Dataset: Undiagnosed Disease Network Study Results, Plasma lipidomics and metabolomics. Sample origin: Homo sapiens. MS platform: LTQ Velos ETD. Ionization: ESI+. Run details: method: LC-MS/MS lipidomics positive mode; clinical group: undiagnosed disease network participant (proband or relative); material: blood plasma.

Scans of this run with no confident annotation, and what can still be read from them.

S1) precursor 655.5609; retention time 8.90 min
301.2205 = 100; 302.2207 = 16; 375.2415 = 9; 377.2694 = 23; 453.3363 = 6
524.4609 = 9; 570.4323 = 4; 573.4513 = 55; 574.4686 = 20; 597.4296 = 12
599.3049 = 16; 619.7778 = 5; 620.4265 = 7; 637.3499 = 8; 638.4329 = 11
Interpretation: Ion formula probably C38H75N2O6+. A better scan would help confirm this.

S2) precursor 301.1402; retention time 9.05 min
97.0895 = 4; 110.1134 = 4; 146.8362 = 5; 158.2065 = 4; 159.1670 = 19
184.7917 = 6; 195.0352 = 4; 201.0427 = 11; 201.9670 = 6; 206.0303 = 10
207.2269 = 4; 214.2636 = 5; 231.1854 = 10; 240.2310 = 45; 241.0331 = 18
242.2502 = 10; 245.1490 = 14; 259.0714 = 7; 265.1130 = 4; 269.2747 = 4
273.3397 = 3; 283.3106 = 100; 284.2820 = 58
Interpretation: Ion formula probably C16H22NaO4+. A better scan would help confirm this. Some main peaks are unassigned, so the spectrum may be mixed.

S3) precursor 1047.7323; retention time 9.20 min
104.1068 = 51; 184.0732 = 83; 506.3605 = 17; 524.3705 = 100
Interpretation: The ion is C52H109N2O14P2+. Class: Glycerophospholipids.
Peaks: 104.1068 = C5H14NO+; 184.0732 = C5H15NO4P+

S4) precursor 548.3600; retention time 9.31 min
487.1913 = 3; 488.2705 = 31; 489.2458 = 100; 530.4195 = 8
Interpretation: Ion formula probably C26H54NNaO7P+. What was isolated is the M+2 isotope of that ion.

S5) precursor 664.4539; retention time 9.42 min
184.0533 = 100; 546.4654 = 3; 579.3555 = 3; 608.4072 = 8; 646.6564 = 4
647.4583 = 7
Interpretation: Ion formula probably C34H67NO9P+. A better scan would help confirm this.

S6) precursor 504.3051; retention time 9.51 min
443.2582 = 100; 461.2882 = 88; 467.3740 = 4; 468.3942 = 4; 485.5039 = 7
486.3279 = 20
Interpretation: The ion is C23H48NNaO7P+. A better scan would help confirm this. Some main peaks are unassigned, so the spectrum may be mixed.

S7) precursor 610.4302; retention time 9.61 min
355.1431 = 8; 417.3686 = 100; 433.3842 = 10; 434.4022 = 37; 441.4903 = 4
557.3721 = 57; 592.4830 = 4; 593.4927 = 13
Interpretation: Ion formula probably C34H60NO8+.

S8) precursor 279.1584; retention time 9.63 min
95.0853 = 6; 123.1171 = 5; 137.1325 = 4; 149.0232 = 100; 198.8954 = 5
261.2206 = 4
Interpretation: [M+H]+ of C16H22O4; a weak lead is Dibutyl phthalate, CCCCOC(=O)c1ccccc1C(=O)OCCCC or something close to it. Class: Benzene and substituted derivatives.
Peaks: 95.0853 = C7H11+; 123.1171 = C9H15+; 137.1325 = C10H17+; 149.0232 = C8H5O3+
Possible structures for C16H22O4 [M+H]+ (probability): 0.51 Dibutyl phthalate, CCCCOC(=O)c1ccccc1C(=O)OCCCC; 0.07 Diisobutyl phthalate, CC(C)COC(=O)c1ccccc1C(=O)OCC(C)C; 0.05 MEHP, CCCCC(CC)COC(=O)c1ccccc1C(=O)O; 0.37 something else

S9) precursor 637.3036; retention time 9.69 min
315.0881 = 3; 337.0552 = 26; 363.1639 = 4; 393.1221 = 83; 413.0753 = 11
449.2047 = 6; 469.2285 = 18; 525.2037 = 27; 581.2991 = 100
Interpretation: Ion formula probably C33H51O8P2+. A better scan would help confirm this.

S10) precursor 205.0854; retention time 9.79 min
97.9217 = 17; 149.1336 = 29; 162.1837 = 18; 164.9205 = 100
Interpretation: Ion formula probably C12H13O3+.

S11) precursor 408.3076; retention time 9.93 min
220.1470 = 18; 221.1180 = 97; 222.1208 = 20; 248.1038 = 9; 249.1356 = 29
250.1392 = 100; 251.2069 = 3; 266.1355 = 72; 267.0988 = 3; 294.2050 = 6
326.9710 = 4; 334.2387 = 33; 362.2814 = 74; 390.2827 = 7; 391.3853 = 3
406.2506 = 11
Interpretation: Ion formula probably C24H42NO4+. A better scan would help confirm this.
Peaks: 221.1180 = C13H17O3+; 249.1356 = C14H19NO3+•; 294.2050 = C17H28NO3+; 334.2387 = C20H32NO3+; 362.2814 = C23H38O3+•

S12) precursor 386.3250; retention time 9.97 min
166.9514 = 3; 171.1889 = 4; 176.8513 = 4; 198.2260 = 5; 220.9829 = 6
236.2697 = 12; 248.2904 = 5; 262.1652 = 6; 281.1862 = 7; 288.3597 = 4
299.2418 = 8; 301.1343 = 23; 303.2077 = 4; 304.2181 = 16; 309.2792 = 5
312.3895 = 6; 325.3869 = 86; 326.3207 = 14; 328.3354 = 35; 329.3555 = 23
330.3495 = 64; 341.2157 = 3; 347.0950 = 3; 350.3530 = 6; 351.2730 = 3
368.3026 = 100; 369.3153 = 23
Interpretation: Ion formula probably C22H44NO4+. Some main peaks are unassigned, so the spectrum may be mixed.

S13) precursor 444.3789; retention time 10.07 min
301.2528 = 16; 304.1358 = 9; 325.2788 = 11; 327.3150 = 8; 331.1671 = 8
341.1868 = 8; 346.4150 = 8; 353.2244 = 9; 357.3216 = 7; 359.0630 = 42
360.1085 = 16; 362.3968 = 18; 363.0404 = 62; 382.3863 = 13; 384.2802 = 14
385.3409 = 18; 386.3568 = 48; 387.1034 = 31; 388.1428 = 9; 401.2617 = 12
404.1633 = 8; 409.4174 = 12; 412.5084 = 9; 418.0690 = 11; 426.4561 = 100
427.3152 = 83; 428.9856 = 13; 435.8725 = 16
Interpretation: Reads as siloxane background ion. A better scan would help confirm this.

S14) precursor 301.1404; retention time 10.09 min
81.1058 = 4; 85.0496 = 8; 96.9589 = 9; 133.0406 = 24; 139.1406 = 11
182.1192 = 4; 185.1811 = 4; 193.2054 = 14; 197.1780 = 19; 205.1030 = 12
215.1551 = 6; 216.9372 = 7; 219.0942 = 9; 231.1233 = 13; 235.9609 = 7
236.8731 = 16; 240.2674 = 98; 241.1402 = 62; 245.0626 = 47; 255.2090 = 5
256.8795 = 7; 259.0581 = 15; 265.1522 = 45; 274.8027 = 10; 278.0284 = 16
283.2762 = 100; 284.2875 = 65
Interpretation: Ion formula probably C16H22NaO4+. A better scan would help confirm this. Some main peaks are unassigned, so the spectrum may be mixed.

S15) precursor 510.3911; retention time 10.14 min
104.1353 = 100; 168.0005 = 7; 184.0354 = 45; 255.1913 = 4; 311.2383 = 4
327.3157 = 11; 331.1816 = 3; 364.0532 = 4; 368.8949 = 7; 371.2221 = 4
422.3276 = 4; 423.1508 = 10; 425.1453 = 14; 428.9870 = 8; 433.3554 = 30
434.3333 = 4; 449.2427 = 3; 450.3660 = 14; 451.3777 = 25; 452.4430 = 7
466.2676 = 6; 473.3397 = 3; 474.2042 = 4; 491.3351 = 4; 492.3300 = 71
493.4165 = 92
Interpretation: Ion formula probably C26H57NO6P+. Some main peaks are unassigned, so the spectrum may be mixed.

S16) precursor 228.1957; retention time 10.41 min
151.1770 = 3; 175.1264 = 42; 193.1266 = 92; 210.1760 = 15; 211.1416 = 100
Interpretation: Ion formula probably C13H26NO2+. A better scan would help confirm this. Some main peaks are unassigned, so the spectrum may be mixed.

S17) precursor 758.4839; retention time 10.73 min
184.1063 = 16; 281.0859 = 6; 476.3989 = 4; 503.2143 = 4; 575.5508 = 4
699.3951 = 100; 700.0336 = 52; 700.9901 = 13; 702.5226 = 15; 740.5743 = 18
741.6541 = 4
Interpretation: Ion formula probably C44H64N5O6+. This ion alone may not settle the call.

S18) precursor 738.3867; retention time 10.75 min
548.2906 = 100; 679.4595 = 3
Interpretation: Tentatively Antioxidant TH-1790, Cc1cc(C(C)(C)C)c(O)c(C)c1Cn1c(=O)n(Cc2c(C)cc(C(C)(C)C)c(O)c2C)c(=O)n(Cc2c(C)cc(C(C)(C)C)c(O)c2C)c1=O (C42H57N3O6, [M+K]+). This ion alone may not settle the call.

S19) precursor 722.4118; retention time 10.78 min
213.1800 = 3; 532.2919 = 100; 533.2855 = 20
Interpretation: Tentatively Antioxidant TH-1790, Cc1cc(C(C)(C)C)c(O)c(C)c1Cn1c(=O)n(Cc2c(C)cc(C(C)(C)C)c(O)c2C)c(=O)n(Cc2c(C)cc(C(C)(C)C)c(O)c2C)c1=O (C42H57N3O6, [M+Na]+). Class: Benzene and substituted derivatives. A better scan would help confirm this.
Peaks: 532.2919 = C33H39N3NaO2+
Possible structures for C42H57N3O6 [M+Na]+ (probability): 0.53 Antioxidant TH-1790, Cc1cc(C(C)(C)C)c(O)c(C)c1Cn1c(=O)n(Cc2c(C)cc(C(C)(C)C)c(O)c2C)c(=O)n(Cc2c(C)cc(C(C)(C)C)c(O)c2C)c1=O; 0.03 CCc1cc(Cn2c(=O)n(Cc3cc(CC)c(O)c(C(C)(C)C)c3)c(=O)n(Cc3cc(CC)c(O)c(C(C)(C)C)c3)c2=O)cc(C(C)(C)C)c1O; 0.03 CC(C)c1cc(Cn2c(=O)n(Cc3cc(C(C)C)c(O)c(C(C)C)c3)c(=O)n(Cc3cc(C(C)C)c(O)c(C(C)C)c3)c2=O)cc(C(C)C)c1O; 0.41 something else
